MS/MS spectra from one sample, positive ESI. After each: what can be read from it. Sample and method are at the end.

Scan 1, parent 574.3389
149.0222,1000(C8H5O3+) 279.1575,781(C16H23O4+) 205.0858,647(C12H13O3+) 296.2556,473 109.1001,90(C8H13+) 279.2323,75(C18H31O2+) 556.4370,70 278.2453,62 278.2653,37 81.0686,34
-> Best ion formula, uncertain: C32H48NO8+. This ion alone may not settle the call. Retention time: 424 s.

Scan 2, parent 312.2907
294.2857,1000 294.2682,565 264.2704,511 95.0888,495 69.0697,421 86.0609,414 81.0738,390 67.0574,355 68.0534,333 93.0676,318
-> The ion is C19H38NO2+. Some main peaks are unassigned, so the spectrum may be mixed. Retention time: 424 s.

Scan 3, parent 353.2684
353.2639,1000 279.2364,889 95.0871,709(C7H11+) 307.1605,699 97.0666,590(C6H9O+) 109.1004,556(C8H13+) 91.0541,508(C7H7+) 71.0872,445(C5H11+) 67.0573,435 167.1035,344
-> Best ion formula, uncertain: C21H37O4+. A better scan would help confirm this. Retention time: 424 s.

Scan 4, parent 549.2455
291.1023,1000 323.1262,791 137.0608,408(C8H9O2+) 161.0582,338(C8H10NaO2+) 549.2484,296(precursor) 447.1779,282 263.1126,273 259.0714,226(C16H12NaO2+) 276.0698,198 199.0756,168(C13H11O2+)
-> Tentatively COc1cc(C2Oc3c(OC)cc(C=CCOC(=O)CC(C)C)cc3C2COC(=O)CC(C)C)ccc1O (C30H38O8, [M+Na]+). Likely class: 2-arylbenzofuran flavonoids. A better scan would help confirm this. Retention time: 422 s.
Ranked candidates for C30H38O8 [M+Na]+: 69% COc1cc(C2Oc3c(OC)cc(C=CCOC(=O)CC(C)C)cc3C2COC(=O)CC(C)C)ccc1O; 31% none of these

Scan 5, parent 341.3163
296.2612,1000(C18H34NO2+ loss of C2H7N) 279.2312,991 169.1200,307 95.0861,254(C7H11+) 127.1129,251(C8H15O+) 46.0677,243 261.2323,201(C17H29N2+ loss of C3H12O2) 135.1169,188(C10H15+) 152.0611,184 79.0554,166(C6H7+)
-> Tentatively CC(C)CCC(CC(=O)NCCCN(C)C)C1CCOC(C)(C)C1 (C20H40N2O2, [M+H]+). Retention time: 420 s.
Ranked candidates for C20H40N2O2 [M+H]+: 68% CC(C)CCC(CC(=O)NCCCN(C)C)C1CCOC(C)(C)C1; 32% none of these

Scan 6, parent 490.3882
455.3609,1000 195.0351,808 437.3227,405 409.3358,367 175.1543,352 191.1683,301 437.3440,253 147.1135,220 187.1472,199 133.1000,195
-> Best ion formula, uncertain: C30H52NO4+. Some main peaks are unassigned, so the spectrum may be mixed. Retention time: 423 s.

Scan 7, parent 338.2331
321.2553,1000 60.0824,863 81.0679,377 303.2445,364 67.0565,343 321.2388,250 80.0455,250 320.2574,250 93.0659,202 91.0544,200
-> Best ion formula, uncertain: C19H32NO4+. A better scan would help confirm this. Some main peaks are unassigned, so the spectrum may be mixed. Retention time: 423 s.

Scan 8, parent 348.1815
133.0657,1000(C9H9O+) 107.0491,645(C7H7O+) 105.0698,515(C8H9+) 145.0678,295 207.0992,235 163.0736,226 91.0609,195 218.0030,161 181.0921,110 147.1161,99(C11H15+)
-> Best ion formula, uncertain: C19H26NO5+. A better scan would help confirm this. Retention time: 422 s.

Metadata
Source given for the study: unidentified soil organisms
Mass spectrometer: TripleTOF 5600
Method: positive mode, TripleTOF 5600
Material: soil
Title: Nitrogen deposition soil samples
